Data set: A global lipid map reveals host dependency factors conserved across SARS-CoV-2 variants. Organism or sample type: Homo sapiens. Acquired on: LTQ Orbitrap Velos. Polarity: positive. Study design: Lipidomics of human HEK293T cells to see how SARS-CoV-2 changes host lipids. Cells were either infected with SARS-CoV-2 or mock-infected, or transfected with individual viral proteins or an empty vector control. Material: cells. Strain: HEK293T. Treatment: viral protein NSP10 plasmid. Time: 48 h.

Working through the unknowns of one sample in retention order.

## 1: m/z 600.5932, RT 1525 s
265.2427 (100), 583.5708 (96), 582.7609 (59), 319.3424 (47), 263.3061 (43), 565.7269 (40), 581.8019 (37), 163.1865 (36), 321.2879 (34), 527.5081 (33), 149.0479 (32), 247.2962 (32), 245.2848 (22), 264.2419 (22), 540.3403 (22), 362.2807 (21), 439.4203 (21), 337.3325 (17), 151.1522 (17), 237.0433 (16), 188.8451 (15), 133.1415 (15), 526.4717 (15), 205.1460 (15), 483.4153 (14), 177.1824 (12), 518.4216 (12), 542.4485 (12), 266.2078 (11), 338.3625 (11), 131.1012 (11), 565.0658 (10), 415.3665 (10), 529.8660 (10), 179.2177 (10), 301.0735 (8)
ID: Ion formula probably C37H78NO4+. A better scan would help confirm this. Much of the strong signal is not assigned to this ion.

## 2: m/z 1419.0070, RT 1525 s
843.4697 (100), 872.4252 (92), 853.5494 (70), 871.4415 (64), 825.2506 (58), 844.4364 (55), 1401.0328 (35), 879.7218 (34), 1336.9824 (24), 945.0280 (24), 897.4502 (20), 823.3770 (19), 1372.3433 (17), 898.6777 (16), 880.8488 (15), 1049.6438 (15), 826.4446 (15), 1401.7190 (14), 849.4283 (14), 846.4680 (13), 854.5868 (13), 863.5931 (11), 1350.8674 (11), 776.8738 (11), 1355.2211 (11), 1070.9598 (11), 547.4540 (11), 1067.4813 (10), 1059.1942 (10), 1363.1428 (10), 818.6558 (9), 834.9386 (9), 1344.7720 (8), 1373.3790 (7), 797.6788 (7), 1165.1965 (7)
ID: Ion formula probably C77H146NO17P2+. Much of the strong signal is not assigned to this ion.

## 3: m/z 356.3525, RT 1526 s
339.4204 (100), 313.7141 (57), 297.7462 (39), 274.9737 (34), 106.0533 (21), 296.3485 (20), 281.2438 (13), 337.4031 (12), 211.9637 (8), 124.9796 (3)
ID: Ion formula probably C22H46NO2+. Much of the strong signal is not assigned to this ion.

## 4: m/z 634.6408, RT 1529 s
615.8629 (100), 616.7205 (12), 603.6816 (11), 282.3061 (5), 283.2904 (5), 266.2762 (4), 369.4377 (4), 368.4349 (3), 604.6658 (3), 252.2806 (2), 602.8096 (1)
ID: Ion formula probably C42H82NO2+. The selected precursor is its M+2 isotope peak.

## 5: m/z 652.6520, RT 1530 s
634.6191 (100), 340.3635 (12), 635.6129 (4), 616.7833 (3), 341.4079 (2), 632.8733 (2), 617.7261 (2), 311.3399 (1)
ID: Ion formula probably C42H84NO3+. The selected precursor is its M+2 isotope peak.

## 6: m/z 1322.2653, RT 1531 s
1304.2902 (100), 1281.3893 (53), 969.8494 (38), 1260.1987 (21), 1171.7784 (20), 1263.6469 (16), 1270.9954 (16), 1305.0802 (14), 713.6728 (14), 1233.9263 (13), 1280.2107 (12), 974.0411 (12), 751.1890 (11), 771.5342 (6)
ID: Ion formula probably C84H166N2NaO6+. Another ion of the same compound would help confirm this.

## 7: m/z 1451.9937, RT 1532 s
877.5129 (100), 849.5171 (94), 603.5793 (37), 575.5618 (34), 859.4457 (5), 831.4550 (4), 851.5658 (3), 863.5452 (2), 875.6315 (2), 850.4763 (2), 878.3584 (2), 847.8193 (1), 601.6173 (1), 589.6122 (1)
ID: Ion formula probably C79H146NaO17P2+. A better scan would help confirm this. Much of the strong signal is not assigned to this ion.

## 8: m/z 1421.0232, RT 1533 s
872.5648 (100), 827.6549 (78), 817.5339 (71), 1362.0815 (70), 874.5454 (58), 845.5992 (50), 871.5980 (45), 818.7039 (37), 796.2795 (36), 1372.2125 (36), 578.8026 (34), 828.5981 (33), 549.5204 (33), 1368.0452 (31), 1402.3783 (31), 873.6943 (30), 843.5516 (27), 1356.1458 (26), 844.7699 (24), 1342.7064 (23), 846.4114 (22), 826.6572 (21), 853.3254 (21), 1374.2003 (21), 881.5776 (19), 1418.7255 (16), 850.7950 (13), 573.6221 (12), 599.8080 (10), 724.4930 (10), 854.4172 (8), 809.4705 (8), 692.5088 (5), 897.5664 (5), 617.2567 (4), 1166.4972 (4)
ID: Ion formula probably C77H148NO17P2+. A better scan would help confirm this. Much of the strong signal is not assigned to this ion.

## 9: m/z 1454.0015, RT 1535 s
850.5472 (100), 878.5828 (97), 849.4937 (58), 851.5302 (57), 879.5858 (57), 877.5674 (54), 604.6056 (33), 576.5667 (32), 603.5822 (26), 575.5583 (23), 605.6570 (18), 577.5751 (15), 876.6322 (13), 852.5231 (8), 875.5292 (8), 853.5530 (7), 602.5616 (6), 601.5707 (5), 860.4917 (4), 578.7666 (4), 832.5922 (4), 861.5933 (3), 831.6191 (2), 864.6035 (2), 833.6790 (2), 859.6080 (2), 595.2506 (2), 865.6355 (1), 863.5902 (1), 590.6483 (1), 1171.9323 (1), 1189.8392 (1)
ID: Ion formula probably C79H146NaO17P2+. The selected precursor is its M+2 isotope peak.

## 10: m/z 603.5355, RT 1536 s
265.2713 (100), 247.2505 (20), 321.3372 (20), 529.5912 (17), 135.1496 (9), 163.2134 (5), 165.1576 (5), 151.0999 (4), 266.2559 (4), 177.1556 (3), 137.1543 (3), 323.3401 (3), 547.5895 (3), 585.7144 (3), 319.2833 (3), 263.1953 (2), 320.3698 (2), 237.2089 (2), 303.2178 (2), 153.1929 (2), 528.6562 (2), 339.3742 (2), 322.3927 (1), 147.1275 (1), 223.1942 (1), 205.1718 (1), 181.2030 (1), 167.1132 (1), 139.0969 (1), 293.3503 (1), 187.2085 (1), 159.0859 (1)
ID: Ion formula probably C39H71O4+. A better scan would help confirm this. Much of the strong signal is not assigned to this ion.

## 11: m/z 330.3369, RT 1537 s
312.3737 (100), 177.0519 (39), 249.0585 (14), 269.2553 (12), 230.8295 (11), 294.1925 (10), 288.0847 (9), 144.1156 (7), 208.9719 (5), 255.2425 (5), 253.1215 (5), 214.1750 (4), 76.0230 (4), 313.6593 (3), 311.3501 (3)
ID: Ion formula probably C20H44NO2+. Much of the strong signal is not assigned to this ion.

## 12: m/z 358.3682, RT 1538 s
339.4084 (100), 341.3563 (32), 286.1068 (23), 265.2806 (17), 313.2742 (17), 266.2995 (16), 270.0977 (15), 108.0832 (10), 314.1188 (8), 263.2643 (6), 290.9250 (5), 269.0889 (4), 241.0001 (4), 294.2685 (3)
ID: Ion formula probably C22H48NO2+. Much of the strong signal is not assigned to this ion.

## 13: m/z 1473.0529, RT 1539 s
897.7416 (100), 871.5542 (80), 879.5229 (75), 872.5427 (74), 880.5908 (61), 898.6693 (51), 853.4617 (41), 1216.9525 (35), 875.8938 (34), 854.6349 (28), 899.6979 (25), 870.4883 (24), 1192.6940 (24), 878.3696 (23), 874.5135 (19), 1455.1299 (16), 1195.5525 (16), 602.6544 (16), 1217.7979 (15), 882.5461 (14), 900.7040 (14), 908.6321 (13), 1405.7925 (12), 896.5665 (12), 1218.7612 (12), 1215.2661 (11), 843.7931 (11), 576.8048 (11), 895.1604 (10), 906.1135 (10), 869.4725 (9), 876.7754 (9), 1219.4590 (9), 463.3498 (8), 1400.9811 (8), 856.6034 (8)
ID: Ion formula probably C81H152NO17P2+. Much of the strong signal is not assigned to this ion.

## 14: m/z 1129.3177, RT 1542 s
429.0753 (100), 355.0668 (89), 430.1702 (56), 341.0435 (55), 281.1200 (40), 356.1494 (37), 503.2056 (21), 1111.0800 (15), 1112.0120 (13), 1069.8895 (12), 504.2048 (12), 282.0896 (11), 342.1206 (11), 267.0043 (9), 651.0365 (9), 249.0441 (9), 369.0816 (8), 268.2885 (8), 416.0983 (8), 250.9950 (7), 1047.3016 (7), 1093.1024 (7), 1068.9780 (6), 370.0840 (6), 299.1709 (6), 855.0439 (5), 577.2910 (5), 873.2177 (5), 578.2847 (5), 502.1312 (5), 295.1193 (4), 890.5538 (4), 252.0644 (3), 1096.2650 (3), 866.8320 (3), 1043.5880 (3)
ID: Reads as siloxane background ion. A better scan would help confirm this. Estimated probability 0.93.

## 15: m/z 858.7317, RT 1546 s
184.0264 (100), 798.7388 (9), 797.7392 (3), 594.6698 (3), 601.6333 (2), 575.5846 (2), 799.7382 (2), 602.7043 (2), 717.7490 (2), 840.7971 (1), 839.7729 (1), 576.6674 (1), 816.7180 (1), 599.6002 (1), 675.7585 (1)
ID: Ion formula probably C50H101NO7P+. A better scan would help confirm this. Much of the strong signal is not assigned to this ion.

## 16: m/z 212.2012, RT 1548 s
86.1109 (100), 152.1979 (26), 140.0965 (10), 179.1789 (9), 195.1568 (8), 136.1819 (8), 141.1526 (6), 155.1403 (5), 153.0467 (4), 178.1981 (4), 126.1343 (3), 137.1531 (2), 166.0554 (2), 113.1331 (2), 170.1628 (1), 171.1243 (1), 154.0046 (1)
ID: The ion is C13H26NO+. A better scan would help confirm this. Much of the strong signal is not assigned to this ion.
